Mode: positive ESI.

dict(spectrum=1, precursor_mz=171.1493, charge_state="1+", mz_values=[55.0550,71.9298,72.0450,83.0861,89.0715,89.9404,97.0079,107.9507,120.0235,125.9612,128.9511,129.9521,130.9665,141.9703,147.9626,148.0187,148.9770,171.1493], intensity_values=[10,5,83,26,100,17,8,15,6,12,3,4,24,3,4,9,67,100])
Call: Tentatively 3-Cyclohexyl-1,1-dimethylurea, CN(C)C(=O)NC1CCCCC1 or a related isomer (C9H18N2O, [M+H]+). RT 6.7 min.
Ranked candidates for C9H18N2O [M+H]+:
  49% 3-Cyclohexyl-1,1-dimethylurea, CN(C)C(=O)NC1CCCCC1
  51% not listed

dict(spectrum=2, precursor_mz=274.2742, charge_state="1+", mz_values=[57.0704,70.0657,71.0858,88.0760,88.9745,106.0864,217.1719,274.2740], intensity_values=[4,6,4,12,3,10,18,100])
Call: Composition C16H36NO2+; not identified further. RT 6.6 min.
Ranked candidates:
  30% Palmitic acid, CCCCCCCCCCCCCCCC(=O)O as [M+NH4]+
  30% Lauryldiethanolamine, CCCCCCCCCCCCN(CCO)CCO as [M+H]+
  4% Methyl pentadecanoate, CCCCCCCCCCCCCCC(=O)OC as [M+NH4]+
  36% not listed

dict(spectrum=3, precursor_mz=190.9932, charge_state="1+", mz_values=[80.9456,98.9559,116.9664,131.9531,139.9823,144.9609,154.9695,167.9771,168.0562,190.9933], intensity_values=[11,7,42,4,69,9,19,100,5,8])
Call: Likely inorganic or metal-containing ion. RT 6.7 min.

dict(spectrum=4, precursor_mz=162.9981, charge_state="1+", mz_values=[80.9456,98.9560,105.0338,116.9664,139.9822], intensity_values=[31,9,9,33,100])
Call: Likely inorganic or metal-containing ion. RT 6.7 min.

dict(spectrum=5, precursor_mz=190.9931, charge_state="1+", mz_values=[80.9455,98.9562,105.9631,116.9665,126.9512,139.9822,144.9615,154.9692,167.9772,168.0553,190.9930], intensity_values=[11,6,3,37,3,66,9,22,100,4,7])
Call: Likely inorganic or metal-containing ion. RT 6.7 min.

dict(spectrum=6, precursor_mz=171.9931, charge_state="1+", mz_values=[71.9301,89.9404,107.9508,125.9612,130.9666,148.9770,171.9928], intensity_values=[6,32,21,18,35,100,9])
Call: Likely inorganic or metal-containing ion. RT 6.8 min.

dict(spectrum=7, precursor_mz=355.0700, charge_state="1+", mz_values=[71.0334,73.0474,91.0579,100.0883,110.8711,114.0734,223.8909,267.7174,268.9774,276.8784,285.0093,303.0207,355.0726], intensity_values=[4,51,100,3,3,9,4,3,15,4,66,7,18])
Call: Likely siloxane background ion. RT 6.5 min.

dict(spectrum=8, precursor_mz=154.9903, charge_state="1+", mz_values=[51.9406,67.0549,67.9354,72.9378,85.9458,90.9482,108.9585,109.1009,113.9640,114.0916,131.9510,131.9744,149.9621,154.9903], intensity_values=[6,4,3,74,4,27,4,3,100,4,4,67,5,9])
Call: Likely inorganic or metal-containing ion. RT 6.8 min.

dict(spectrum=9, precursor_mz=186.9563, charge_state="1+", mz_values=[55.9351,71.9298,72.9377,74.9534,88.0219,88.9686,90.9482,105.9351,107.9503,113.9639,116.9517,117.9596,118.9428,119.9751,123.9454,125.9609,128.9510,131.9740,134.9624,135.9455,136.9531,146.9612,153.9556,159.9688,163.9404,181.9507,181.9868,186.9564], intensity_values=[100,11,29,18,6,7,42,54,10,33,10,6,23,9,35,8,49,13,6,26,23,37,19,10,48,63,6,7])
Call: Likely inorganic or metal-containing ion. RT 6.7 min.

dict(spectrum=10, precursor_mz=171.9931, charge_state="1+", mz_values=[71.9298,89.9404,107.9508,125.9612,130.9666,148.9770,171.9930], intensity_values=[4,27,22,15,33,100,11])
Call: Likely inorganic or metal-containing ion. RT 6.5 min.

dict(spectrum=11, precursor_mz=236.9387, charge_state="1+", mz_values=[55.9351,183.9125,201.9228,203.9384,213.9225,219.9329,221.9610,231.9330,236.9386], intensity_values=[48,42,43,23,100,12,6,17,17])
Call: Likely inorganic or metal-containing ion. RT 6.7 min.

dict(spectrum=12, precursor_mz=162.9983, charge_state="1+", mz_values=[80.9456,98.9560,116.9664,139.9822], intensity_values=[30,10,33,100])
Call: Likely inorganic or metal-containing ion. RT 6.6 min.

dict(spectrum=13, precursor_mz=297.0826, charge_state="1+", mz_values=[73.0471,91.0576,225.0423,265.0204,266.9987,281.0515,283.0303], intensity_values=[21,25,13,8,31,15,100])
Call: Likely iron adduct ion: FeC10H25O4S+. RT 6.7 min.

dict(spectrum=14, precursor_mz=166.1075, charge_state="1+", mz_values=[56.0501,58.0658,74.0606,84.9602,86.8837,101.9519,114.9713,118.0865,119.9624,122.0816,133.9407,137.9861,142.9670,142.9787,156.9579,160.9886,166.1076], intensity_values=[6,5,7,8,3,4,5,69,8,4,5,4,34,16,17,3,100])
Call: Composition C6H16NO4+; not identified further. RT 6.5 min.

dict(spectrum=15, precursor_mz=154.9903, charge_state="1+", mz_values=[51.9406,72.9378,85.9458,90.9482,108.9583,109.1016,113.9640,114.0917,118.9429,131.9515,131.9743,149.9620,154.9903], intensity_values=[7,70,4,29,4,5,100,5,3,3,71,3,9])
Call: Likely inorganic or metal-containing ion. RT 6.7 min.

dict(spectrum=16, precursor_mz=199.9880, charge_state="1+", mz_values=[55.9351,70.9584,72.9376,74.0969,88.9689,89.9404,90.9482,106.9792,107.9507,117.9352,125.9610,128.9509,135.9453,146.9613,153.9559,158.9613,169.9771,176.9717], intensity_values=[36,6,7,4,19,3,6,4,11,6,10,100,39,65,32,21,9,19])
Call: Likely inorganic or metal-containing ion. RT 6.7 min.

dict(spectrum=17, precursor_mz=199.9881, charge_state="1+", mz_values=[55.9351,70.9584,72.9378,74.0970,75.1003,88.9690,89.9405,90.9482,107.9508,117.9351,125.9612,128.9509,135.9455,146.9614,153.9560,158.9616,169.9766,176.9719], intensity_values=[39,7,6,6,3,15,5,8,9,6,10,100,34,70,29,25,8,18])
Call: Likely inorganic or metal-containing ion. RT 6.6 min.

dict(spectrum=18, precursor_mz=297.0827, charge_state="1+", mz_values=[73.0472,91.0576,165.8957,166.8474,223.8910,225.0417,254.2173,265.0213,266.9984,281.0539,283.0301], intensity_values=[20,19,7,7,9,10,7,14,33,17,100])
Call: Likely iron adduct ion: FeC10H25O4S+. RT 6.6 min.

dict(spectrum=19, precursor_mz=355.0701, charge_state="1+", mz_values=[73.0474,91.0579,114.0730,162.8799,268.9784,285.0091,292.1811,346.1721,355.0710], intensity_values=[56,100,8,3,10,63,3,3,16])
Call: Likely siloxane background ion. RT 6.7 min.

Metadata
Instrument: Q Exactive HF
Preparation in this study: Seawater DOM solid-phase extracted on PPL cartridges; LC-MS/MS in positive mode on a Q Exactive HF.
Method: LC-MS/MS positive mode, Q Exactive HF
Run type: pooled QC
Study: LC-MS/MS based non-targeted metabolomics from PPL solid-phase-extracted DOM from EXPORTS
Keywords: DOM, LC-MS/MS
MassIVE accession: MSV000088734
